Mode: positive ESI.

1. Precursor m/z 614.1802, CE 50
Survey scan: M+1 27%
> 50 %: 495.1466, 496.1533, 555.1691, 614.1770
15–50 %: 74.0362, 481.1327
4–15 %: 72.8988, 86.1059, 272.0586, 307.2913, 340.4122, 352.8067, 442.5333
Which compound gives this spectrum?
Tentative formulas, best first: C30H34ClN3O7P+ 0.12. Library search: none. RT = 283 s

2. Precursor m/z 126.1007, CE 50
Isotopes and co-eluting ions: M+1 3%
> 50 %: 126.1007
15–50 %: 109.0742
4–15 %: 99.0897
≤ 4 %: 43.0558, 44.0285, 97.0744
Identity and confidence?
Precursor loses NH3 to 109.0742, HCN to 99.0897. No formula scored well. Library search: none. RT = 283 s

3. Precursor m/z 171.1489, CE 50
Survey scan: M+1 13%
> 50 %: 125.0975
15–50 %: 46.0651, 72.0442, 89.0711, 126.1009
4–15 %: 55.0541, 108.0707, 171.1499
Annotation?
Likely formula C9H18N2O ([M+H]+, ion C9H19N2O+). RT = 283 s

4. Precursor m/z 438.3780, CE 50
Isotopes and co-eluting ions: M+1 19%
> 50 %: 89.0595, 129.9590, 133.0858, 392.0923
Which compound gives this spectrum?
Best ion formula, uncertain: C23H52NO6+. RT = 284 s.
Candidates for C23H48O6 [M+NH4]+, with the chance of each: 2-[2-[2-[2-(2-tridecoxyethoxy)ethoxy]ethoxy]ethoxy]ethanol, CCCCCCCCCCCCCOCCOCCOCCOCCOCCO (13%) | something else (87%)

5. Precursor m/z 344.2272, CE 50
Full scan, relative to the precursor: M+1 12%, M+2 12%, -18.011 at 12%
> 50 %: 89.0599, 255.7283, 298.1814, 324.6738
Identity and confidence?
Tentatively heptaethylene glycol, OCCOCCOCCOCCOCCOCCOCCO (C14H30O8, [M+NH4]+). Much of the strong signal is not assigned to this ion. RT = 284 s

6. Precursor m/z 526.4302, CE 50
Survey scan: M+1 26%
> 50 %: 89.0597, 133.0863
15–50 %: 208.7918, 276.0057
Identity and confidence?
Best ion formula, uncertain: C27H60NO8+. A better scan would help confirm this. RT = 284 s

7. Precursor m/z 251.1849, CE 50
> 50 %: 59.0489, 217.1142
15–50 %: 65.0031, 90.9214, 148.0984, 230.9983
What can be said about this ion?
The ion is C12H27O5+. A better scan would help confirm this. RT = 284 s

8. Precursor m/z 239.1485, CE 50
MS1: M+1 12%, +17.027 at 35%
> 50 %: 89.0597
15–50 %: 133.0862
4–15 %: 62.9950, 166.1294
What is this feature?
Tentatively pentaethylene glycol, OCCOCCOCCOCCOCCO (C10H22O6, [M+H]+). RT = 284 s.
Candidates for C10H22O6 [M+H]+, with the chance of each: pentaethylene glycol, OCCOCCOCCOCCOCCO (59%) | something else (41%)
Fragment ions: 133.0862 C6H13O3+ | 89.0597 C4H9O2+

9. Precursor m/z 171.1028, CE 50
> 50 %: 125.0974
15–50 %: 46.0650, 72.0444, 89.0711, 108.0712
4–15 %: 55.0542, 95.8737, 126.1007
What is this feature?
Precursor loses CH2O2 to 125.0974. Fragments with one fitting formula: 55.0542 C4H7+. No formula scored well. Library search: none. The spectrum may be mixed. RT = 284 s

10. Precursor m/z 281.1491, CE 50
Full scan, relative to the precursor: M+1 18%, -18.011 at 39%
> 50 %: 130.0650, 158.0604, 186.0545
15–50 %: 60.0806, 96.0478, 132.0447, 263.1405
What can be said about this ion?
Best ion formula, uncertain: C14H21N2O4+. This ion alone may not settle the call. RT = 284 s.
Fragment ions: 186.0545 C11H8NO2+ | 132.0447 C8H6NO+ | 130.0650 C9H8N+ | 60.0806 C3H10N+

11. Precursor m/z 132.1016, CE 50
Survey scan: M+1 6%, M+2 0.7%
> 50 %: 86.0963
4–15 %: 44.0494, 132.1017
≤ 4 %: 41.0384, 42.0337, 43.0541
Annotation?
[M+H]+ of C6H13NO2; probably Leucine, CC(C)CC(N)C(=O)O or a near isomer. RT = 285 s.
Candidates for C6H13NO2 [M+H]+, with the chance of each: Leucine, CC(C)CC(N)C(=O)O (82%) | something else (18%)
Fragment ions: 132.1017 C6H14NO2+ precursor | 86.0963 C5H12N+ | 44.0494 C2H6N+

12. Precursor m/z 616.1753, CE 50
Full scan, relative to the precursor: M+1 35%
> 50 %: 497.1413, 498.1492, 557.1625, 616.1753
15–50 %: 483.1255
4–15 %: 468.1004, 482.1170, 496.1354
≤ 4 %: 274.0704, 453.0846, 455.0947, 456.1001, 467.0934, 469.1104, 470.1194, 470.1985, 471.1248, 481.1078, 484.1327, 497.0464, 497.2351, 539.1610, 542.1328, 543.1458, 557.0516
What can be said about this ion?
Tentative formulas, best first: C24H36NNaO14P+ 0.14. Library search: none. RT = 285 s

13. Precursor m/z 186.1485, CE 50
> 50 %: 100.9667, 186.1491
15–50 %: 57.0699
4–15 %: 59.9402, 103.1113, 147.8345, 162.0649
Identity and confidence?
Best ion formula, uncertain: C10H20NO2+. The spectrum may be mixed. RT = 285 s

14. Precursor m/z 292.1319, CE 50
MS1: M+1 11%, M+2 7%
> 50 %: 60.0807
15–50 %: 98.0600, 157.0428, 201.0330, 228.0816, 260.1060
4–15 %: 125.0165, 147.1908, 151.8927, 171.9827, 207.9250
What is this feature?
Precursor loses CH4O to 260.1060. Fragments with one fitting formula: 98.0600 C5H8NO+, 60.0807 C3H10N+. Tentative formulas, best first: C11H22N3O4S+ 0.47; C19H18NO2+ 0.09. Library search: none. RT = 286 s

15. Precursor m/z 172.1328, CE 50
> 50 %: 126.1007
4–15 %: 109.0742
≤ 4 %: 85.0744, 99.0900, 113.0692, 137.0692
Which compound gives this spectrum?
The ion is C9H18NO2+. A better scan would help confirm this. Much of the strong signal is not assigned to this ion. The spectrum may be mixed. RT = 286 s

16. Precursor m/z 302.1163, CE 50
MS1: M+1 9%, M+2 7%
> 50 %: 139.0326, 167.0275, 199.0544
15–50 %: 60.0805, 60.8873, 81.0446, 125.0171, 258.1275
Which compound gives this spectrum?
Likely formula C12H19N3O4S ([M+H]+, ion C12H20N3O4S+). Likely class: Carboxylic acids and derivatives. RT = 286 s.
Candidates for C12H19N3O4S [M+H]+, with the chance of each: COC(=O)CSc1ncc(CC(C(=O)[O-])[N+](C)(C)C)[nH]1 (in silico) (20%) | something else (80%)
Fragment ions: 258.1275 C11H20N3O2S+ | 167.0275 C7H7N2OS+ | 139.0326 C6H7N2S+ | 125.0171 C5H5N2S+ | 81.0446 C4H5N2+ | 60.0805 C3H10N+

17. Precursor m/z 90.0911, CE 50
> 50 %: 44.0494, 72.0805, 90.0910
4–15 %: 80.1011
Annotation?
Likely formula C4H11NO ([M+H]+, ion C4H12NO+). The spectrum may be mixed. RT = 286 s.
Candidates for C4H11NO [M+H]+, with the chance of each: Dimethylethanolamine, CN(C)CCO (41%) | 2-(ethylamino)ethanol, CCNCCO (7%) | propan-2-yloxymethanamine, CC(C)OCN (3%) | something else (49%)
Fragment ions: 90.0910 C4H12NO+ precursor | 72.0805 C4H10N+ | 44.0494 C2H6N+

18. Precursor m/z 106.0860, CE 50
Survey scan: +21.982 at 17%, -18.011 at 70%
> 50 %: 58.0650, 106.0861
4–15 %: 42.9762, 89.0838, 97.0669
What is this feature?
Likely formula C4H11NO2 ([M+H]+, ion C4H12NO2+). RT = 286 s.
Candidates for C4H8O2 [M+NH4]+, with the chance of each: 4-Hydroxy-2-butanone, CC(=O)CCO (13%) | something else (87%)
Fragment ions: 106.0861 C4H12NO2+ precursor | 58.0650 C3H8N+

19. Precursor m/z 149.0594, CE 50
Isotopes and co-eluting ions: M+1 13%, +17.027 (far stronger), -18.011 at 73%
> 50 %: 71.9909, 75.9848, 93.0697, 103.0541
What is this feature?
Likely formula C9H8O2 ([M+H]+, ion C9H9O2+). RT = 287 s.
Candidates for C9H8O2 [M+H]+, with the chance of each: 5-methylidene-6,7-dihydro-1-benzofuran-4-one, C=C1CCc2occc2C1=O (10%) | 7-methyl-1-benzofuran-3-ol, Cc1cccc2c(O)coc12 (4%) | 1,7-dihydrocyclohepta[c]furan-3-one, O=C1OCC2=CCC=CC=C12 (4%) | something else (82%)
Fragment ions: 103.0541 C8H7+ | 93.0697 C7H9+

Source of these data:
Organism or sample type: Homo sapiens (uninfected)
Mass spectrometer: Thermo Orbitrap Exploris 240
Time: 12 h
Health: uninfected
Treatment: vehicle (DMSO)
Material: red blood cells
Sample: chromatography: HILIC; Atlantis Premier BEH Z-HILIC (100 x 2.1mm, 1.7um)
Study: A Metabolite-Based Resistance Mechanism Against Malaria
